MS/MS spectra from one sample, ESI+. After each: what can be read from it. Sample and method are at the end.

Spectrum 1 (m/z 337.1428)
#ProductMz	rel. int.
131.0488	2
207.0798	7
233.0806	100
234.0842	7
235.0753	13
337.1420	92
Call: Unassigned. Retention 10.9 min.

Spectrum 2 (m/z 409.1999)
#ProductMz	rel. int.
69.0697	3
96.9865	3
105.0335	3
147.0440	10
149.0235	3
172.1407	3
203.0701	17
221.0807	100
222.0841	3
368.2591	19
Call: Unknown. Retention 11.0 min.

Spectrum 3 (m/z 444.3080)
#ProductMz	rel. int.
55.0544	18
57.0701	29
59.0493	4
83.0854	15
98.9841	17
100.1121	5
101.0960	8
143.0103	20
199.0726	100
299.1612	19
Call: Low-mass fragments fit 100.1121 C6H14N+, 83.0854 C6H11+, 57.0701 C4H9+, 55.0544 C4H7+. Retention 11.0 min.

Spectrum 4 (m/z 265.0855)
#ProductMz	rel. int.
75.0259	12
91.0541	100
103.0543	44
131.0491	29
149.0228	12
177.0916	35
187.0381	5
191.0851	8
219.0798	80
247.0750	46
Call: No confident match or formula. Retention 11.1 min.

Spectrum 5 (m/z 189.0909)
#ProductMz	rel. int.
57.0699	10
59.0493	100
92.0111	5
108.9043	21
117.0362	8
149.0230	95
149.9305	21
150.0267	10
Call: Low-mass fragments fit 59.0493 C3H7O+, 57.0699 C4H9+. Retention 11.6 min.

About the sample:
Listed for the study as a whole: Bacteria, Fungi
MS platform: Q Exactive Plus
Study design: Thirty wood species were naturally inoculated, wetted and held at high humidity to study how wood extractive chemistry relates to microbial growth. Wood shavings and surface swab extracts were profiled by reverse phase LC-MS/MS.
Run details: extract: ethanol swab extract; material: surface swab extract (ethanol) of wetted wood coupon; method: reverse phase LC-MS/MS, Q Exactive Plus
Data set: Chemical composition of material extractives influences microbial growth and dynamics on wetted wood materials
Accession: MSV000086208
